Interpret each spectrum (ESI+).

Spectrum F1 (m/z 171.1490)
55.0547  7 (C4H7+)
72.0447  52 (C3H6NO+ (C6H13N lost))
83.0857  17 (C6H11+ (C3H8N2O lost))
89.0710  79 (C3H9N2O+ (C6H10 lost))
97.1014  2
125.0961  2
171.1492  100 (C9H19N2O+ (precursor))
Result: Ion C9H19N2O+, likely [M+H]+ of C9H18N2O; structure open. Estimated probability 0.90. Eluted at 6.9 min.
Possible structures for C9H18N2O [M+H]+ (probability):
0.28 3-Cyclohexyl-1,1-dimethylurea, CN(C)C(=O)NC1CCCCC1
0.72 not listed

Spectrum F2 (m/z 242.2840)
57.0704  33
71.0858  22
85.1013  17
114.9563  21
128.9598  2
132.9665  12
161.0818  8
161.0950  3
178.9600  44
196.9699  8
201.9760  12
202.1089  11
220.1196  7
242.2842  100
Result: Composition C16H36N+; not identified further. Eluted at 6.9 min.

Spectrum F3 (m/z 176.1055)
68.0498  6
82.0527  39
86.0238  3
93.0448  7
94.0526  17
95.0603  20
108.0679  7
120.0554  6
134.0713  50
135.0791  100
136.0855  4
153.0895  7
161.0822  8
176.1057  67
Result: Tentative composition C9H15NNaO+. Another ion of the same compound would help confirm this. Eluted at 6.9 min.

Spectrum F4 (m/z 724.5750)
59.0496  84 (C3H7O+)
81.0700  67 (C6H9+)
87.0441  100 (C4H7O2+)
93.0699  46 (C7H9+)
95.0856  63 (C7H11+)
99.0441  53 (C5H7O2+)
107.0856  48 (C8H11+)
119.0857  39 (C9H11+)
121.1013  44
149.0963  58 (C10H13O+)
151.1118  40 (C10H15O+)
167.1068  47 (C10H15O2+)
183.1016  37 (C10H15O3+)
377.2340  53 (C22H33O5+)
Result: Tentative composition C42H78NO8+. This scan alone may not settle the call. Estimated probability 0.83. Eluted at 7.0 min.

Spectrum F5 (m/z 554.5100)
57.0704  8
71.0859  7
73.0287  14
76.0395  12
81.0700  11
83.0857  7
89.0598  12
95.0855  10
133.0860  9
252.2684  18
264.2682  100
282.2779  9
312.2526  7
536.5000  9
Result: Small ions: 95.0855 C7H11+, 89.0598 C4H9O2+, 83.0857 C6H11+, 81.0700 C6H9+, 76.0395 C2H6NO2+, 73.0287 C3H5O2+, 71.0859 C5H11+, 57.0704 C4H9+. Eluted at 7.0 min.

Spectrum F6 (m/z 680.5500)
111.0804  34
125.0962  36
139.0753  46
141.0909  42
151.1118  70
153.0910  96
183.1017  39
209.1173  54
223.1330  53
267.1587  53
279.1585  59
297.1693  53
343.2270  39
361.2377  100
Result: Unassigned. Eluted at 7.0 min.

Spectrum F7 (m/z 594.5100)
57.0704  19 (C4H9+)
81.0701  34 (C6H9+)
95.0855  29 (C7H11+)
107.0858  19 (C8H11+)
119.0855  30 (C9H11+)
133.1012  22
135.1167  19 (C10H15+)
142.9388  48
203.1792  19 (C15H23+)
309.3257  30
310.3086  100
311.3128  26
327.3357  23
331.2629  19
Result: Tentative composition C36H68NO5+. This scan alone may not settle the call. Estimated probability 0.78. Eluted at 7.0 min.

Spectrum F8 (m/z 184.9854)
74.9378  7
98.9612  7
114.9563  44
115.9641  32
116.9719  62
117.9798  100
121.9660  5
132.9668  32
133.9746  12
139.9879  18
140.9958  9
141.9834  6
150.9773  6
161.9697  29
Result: Likely inorganic or metal-containing ion. Estimated probability 0.80. Eluted at 7.0 min.

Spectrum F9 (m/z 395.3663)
57.0704  28 (C4H9+)
69.0703  22 (C5H9+)
71.0858  35 (C5H11+)
81.0701  64 (C6H9+)
95.0855  37 (C7H11+)
97.1012  20 (C7H13+)
107.0852  21 (C8H11+)
109.1013  20 (C8H13+)
133.1013  35
145.1013  61 (C11H13+)
147.1169  36 (C11H15+)
159.1169  60 (C12H15+)
354.3733  59
395.3675  100 (C29H47+ (precursor))
Result: Ion C29H47+, likely [M+H-2H2O]+ of C29H50O2; structure open. Likely class: Steroids and steroid derivatives. Estimated probability 0.86. Eluted at 7.0 min.

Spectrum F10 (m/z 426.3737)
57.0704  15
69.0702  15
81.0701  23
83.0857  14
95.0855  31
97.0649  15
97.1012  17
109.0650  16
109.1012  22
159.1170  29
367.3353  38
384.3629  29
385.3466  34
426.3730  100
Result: Neutral losses: C2H2O to 384.3629. Tentative formulas, best first: C29H48NO+ (96% of fragment height). The first would be C29H47NO as [M+H]+. Under C29H48NO+: assigned ions: 385.3466 C27H45O+, 384.3629 C27H46N+, 367.3353 C27H43+, 159.1170 C12H15+, 109.1012 C8H13+, 109.0650 C7H9O+, 97.1012 C7H13+, 97.0649 C6H9O+, 95.0855 C7H11+, 83.0857 C6H11+, 81.0701 C6H9+, 69.0702 C5H9+, 57.0704 C4H9+. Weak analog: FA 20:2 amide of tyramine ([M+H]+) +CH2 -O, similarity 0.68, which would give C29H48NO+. Eluted at 7.0 min.

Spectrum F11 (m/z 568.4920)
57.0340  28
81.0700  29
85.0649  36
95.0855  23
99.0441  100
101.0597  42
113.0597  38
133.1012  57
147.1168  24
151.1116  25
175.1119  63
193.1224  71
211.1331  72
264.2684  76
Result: Tentative formulas, best first: C34H66NO5+ (100% of fragment height). Under C34H66NO5+: main product ions: 264.2684 C18H34N+, 211.1331 C12H19O3+, 193.1224 C12H17O2+, 175.1119 C12H15O+, 151.1116 C10H15O+, 147.1168 C11H15+, 113.0597 C6H9O2+, 101.0597 C5H9O2+, 99.0441 C5H7O2+, 95.0855 C7H11+, 85.0649 C5H9O+, 81.0700 C6H9+, 57.0340 C3H5O+. Eluted at 7.0 min.

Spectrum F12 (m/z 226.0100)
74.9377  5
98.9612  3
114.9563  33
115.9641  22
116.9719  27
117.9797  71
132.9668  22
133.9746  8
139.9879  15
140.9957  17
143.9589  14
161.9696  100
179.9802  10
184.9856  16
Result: Likely inorganic or metal-containing ion. Estimated probability 0.80. Eluted at 7.1 min.

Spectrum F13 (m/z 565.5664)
81.0701  5 (C6H9+)
95.0856  4
224.1340  3
264.2686  6 (C18H34N+)
265.2716  3
281.2943  30 (C18H37N2+)
282.2784  100 (C18H36NO+)
283.2826  8
299.3050  21 (C18H39N2O+)
309.3259  28 (C20H41N2+)
310.3096  99 (C20H40NO+)
311.3133  7
327.3375  20 (C20H43N2O+)
565.5656  10 (C36H73N2O2+ (precursor))
Result: [M+H]+ of C36H72N2O2; probably N-[2-(hexadecanoylamino)ethyl]octadecanamide, CCCCCCCCCCCCCCCCCC(=O)NCCNC(=O)CCCCCCCCCCCCCCC or a near isomer. Likely class: Fatty Acyls. Estimated probability 0.73. Eluted at 7.1 min.
Possible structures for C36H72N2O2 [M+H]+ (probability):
0.73 N-[2-(hexadecanoylamino)ethyl]octadecanamide, CCCCCCCCCCCCCCCCCC(=O)NCCNC(=O)CCCCCCCCCCCCCCC
0.27 not listed

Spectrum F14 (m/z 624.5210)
125.0598  13 (C7H9O2+)
125.0961  27
133.1012  22
149.0961  24 (C10H13O+)
151.1118  28 (C10H15O+)
153.0910  35 (C9H13O2+)
165.0911  26 (C10H13O2+)
167.1067  60 (C10H15O2+)
183.1016  98 (C10H15O3+)
195.1016  100 (C11H15O3+)
213.1121  27 (C11H17O4+)
259.1689  19 (C17H23O2+)
277.1794  49 (C17H25O3+)
295.1899  53 (C17H27O4+)
Result: Tentative composition C37H70NO6+. Estimated probability 0.52. Eluted at 7.1 min.

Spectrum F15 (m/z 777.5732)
57.0340  20 (C3H5O+)
59.0496  100 (C3H7O+)
81.0702  17 (C6H9+)
83.0856  6 (C6H11+)
87.0442  49 (C4H7O2+)
95.0857  15 (C7H11+)
107.0855  11 (C8H11+)
109.1012  11 (C8H13+)
115.0756  11 (C6H11O2+)
117.0911  21 (C6H13O2+)
119.0856  6 (C9H11+)
133.1015  6
175.1333  6 (C9H19O3+)
777.5793  26 (C44H83NaO7P+ (precursor))
Result: Tentative composition C44H83NaO7P+. Another ion of the same compound would help confirm this. Estimated probability 0.86. Eluted at 7.1 min.

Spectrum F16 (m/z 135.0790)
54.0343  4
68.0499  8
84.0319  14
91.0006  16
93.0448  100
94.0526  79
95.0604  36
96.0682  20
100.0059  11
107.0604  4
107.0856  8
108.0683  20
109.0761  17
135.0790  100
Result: Neutral losses: HCN to 108.0683. Small ions: 107.0856 C8H11+, 95.0604 C5H7N2+, 93.0448 C5H5N2+, 68.0499 C4H6N+. Eluted at 7.1 min.

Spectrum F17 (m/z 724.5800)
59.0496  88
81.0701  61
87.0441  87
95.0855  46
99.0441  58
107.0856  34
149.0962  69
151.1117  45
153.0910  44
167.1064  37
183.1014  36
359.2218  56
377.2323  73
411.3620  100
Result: Small ions: 107.0856 C8H11+, 95.0855 C7H11+, 87.0441 C4H7O2+, 81.0701 C6H9+, 59.0496 C3H7O+. Eluted at 7.2 min.

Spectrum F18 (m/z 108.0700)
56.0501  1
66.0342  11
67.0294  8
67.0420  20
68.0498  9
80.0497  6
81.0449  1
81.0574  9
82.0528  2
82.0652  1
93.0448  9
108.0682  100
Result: Small ions: 93.0448 C5H5N2+, 81.0449 C4H5N2+, 80.0497 C5H6N+, 68.0498 C4H6N+, 67.0294 C3H3N2+, 66.0342 C4H4N+. Eluted at 7.2 min.

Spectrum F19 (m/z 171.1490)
55.0548  8 (C4H7+)
69.0702  2
72.0447  52 (C3H6NO+ (C6H13N lost))
83.0858  16 (C6H11+ (C3H8N2O lost))
89.0710  85 (C3H9N2O+ (C6H10 lost))
111.0804  5 (C7H11O+ (C2H8N2 lost))
171.1492  100 (C9H19N2O+ (precursor))
Result: Ion C9H19N2O+, likely [M+H]+ of C9H18N2O; structure open. Estimated probability 0.90. Eluted at 7.3 min.
Possible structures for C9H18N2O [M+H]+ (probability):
0.28 3-Cyclohexyl-1,1-dimethylurea, CN(C)C(=O)NC1CCCCC1
0.72 not listed

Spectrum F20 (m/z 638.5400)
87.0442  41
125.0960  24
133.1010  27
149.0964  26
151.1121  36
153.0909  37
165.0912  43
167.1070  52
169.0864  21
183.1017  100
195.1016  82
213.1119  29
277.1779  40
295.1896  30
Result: Small ions: 151.1121 C10H15O+, 149.0964 C10H13O+, 87.0442 C4H7O2+. Eluted at 7.3 min.

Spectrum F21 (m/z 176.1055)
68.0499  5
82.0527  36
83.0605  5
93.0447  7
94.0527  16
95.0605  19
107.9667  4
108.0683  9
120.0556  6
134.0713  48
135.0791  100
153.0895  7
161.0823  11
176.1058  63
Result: Small ions: 134.0713 C7H8N3+, 120.0556 C6H6N3+, 68.0499 C4H6N+. Eluted at 7.3 min.

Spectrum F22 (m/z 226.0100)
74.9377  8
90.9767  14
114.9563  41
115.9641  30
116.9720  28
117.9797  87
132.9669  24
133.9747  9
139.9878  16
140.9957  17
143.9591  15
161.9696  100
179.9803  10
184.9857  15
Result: Likely inorganic or metal-containing ion. Estimated probability 0.80. Eluted at 7.3 min.

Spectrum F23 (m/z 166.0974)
59.0609  4 (C2H7N2+)
83.0605  9 (C4H7N2+ (C4H5NO lost))
107.0603  5 (C6H7N2+ (C2H5NO lost))
120.0806  5
122.0713  21 (C6H8N3+ (C2H4O lost))
124.0870  100 (C6H10N3+ (C2H2O lost))
125.0713  8 (C6H9N2O+ (C2H3N lost))
125.0822  46
148.0867  7 (C8H10N3+ (H2O lost))
166.0974  30 (C8H12N3O+ (precursor))
Result: Ion C8H12N3O+, likely [M+H]+ of C8H11N3O; structure open. Estimated probability 0.89. Eluted at 7.3 min.
Possible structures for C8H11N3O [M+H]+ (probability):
0.09 N-(2,5-dimethylpyrimidin-4-yl)acetamide, CC(=O)Nc1nc(C)ncc1C (in silico)
0.04 CC(=O)Nc1cnc(C)nc1C (in silico)
0.04 CC(=O)Nc1nc(C)cnc1C (in silico)
0.83 not listed

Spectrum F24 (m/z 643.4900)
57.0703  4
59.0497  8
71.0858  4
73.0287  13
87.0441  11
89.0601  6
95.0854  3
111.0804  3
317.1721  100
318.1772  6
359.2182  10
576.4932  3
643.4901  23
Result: Small ions: 89.0601 C4H9O2+, 87.0441 C4H7O2+, 73.0287 C3H5O2+, 59.0497 C3H7O+. Tentative formulas, best first: C35H67N2O8+ (96% of fragment height). Eluted at 7.3 min.

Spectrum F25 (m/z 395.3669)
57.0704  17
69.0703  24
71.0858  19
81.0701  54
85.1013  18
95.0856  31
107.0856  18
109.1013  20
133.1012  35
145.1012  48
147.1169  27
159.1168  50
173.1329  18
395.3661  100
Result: Small ions: 173.1329 C13H17+, 159.1168 C12H15+, 147.1169 C11H15+, 145.1012 C11H13+, 109.1013 C8H13+, 107.0856 C8H11+, 95.0856 C7H11+, 85.1013 C6H13+, 81.0701 C6H9+, 71.0858 C5H11+, 69.0703 C5H9+, 57.0704 C4H9+. Eluted at 7.4 min.

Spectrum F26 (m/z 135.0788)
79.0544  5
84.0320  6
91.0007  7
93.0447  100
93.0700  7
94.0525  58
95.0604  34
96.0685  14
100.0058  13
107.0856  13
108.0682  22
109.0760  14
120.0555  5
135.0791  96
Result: Neutral losses: HCN to 108.0682. Small ions: 107.0856 C8H11+, 95.0604 C5H7N2+, 93.0700 C7H9+, 93.0447 C5H5N2+. Eluted at 7.4 min.

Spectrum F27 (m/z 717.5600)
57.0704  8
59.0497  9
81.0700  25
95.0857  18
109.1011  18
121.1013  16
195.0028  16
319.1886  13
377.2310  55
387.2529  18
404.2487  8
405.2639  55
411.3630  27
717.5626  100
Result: Small ions: 109.1011 C8H13+, 95.0857 C7H11+, 81.0700 C6H9+, 59.0497 C3H7O+, 57.0704 C4H9+. Eluted at 7.5 min.

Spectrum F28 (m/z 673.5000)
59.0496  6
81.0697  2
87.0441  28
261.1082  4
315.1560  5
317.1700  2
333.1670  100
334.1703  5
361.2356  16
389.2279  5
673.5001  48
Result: Small ions: 87.0441 C4H7O2+, 59.0496 C3H7O+. Tentative formulas, best first: C36H69N2O9+ (95% of fragment height). Eluted at 7.5 min.

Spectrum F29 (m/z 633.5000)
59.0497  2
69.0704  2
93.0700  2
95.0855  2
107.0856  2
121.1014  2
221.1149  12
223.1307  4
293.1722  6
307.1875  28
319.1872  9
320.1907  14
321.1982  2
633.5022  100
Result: Small ions: 107.0856 C8H11+, 95.0855 C7H11+, 93.0700 C7H9+, 69.0704 C5H9+, 59.0497 C3H7O+. Eluted at 7.5 min.

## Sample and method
Sample origin: Homo sapiens
MS platform: Q Exactive
Extract: ethanol-water (9:1)
Clinical group: healthy
Method: C18 positive ESI, Q Exactive
Material: anal region
Study: Amerindians UrbanizationGradient
